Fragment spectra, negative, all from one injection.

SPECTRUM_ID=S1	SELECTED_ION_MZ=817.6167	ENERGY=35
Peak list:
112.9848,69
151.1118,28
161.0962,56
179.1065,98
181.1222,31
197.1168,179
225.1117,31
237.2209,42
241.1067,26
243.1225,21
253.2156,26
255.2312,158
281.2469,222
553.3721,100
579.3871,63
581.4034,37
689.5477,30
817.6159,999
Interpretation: Tentative composition C49H85O9-. Retention 6.6 min.
Peak formulas, by exact mass: 151.1118 C10H15O-; 161.0962 C11H13O-; 179.1065 C11H15O2-; 181.1222 C11H17O2-; 197.1168 C11H17O3-; 225.1117 C12H17O4-; 237.2209 C16H29O-; 241.1067 C12H17O5-; 243.1225 C12H19O5-; 253.2156 C16H29O2-; 255.2312 C16H31O2-; 281.2469 C18H33O2-; 553.3721 C31H53O8-; 579.3871 C33H55O8-; 581.4034 C33H57O8-; 689.5477 C46H73O4-; 817.6159 precursor

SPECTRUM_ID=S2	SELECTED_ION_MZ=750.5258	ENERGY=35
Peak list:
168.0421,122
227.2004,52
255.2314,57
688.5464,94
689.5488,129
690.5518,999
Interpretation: Ion formula C39H77NO10P-; adduct and structure open. A better scan would help confirm this. The spectrum may be mixed. Retention 6.5 min.

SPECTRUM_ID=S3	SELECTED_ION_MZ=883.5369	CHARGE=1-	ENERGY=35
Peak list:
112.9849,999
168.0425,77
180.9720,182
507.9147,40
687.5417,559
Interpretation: Tentative composition C47H80O13P-. A better scan would help confirm this. Much of the strong signal is not assigned to this ion. Retention 6.5 min.

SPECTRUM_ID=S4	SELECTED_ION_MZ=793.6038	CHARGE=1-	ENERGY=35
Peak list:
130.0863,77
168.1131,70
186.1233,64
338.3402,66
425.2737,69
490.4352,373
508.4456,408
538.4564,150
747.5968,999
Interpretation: Tentative composition C42H86N2O9P-. A better scan would help confirm this. Retention 6.6 min.
Peak formulas, by exact mass: 130.0863 C6H12NO2-; 338.3402 C22H44NO-; 490.4352 C28H61NO3P-; 508.4456 C28H63NO4P-; 538.4564 C29H65NO5P-; 747.5968 C41H84N2O7P- loss of CH2O2

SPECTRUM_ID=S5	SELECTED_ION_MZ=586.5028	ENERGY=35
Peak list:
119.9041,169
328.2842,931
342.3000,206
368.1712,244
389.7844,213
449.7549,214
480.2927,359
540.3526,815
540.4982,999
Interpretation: Tentative composition C34H68NO6-. Retention 6.4 min.
Peak formulas, by exact mass: 328.2842 C19H38NO3-; 342.3000 C20H40NO3-; 540.4982 C33H66NO4- loss of CH2O2

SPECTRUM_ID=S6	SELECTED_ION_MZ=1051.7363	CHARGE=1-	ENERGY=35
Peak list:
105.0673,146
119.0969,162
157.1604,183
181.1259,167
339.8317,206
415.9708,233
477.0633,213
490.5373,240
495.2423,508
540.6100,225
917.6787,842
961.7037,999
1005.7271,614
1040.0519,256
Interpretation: Neutral losses: CH2O2 to 1005.7271. Retention 6.5 min.

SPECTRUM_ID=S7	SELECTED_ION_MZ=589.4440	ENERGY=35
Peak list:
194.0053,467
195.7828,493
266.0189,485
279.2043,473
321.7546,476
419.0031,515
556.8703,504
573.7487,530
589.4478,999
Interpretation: Tentative composition C36H61O6-. A better scan would help confirm this. Much of the strong signal is not assigned to this ion. Retention 6.5 min.

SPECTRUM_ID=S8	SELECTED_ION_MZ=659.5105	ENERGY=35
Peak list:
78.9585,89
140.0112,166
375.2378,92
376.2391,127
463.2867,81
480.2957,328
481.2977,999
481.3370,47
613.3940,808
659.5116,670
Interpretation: Tentative composition C36H72N2O6P-. Much of the strong signal is not assigned to this ion. The spectrum may be mixed. Retention 6.5 min.

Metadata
Acquired on: Obitrap ID-X Tribrid
Study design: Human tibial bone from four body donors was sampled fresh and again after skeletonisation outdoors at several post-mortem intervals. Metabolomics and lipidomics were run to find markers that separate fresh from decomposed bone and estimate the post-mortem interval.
Method: HILIC, negative ESI, metabolomics
Run type: pooled QC
Sample metadata: material: Bone
Title: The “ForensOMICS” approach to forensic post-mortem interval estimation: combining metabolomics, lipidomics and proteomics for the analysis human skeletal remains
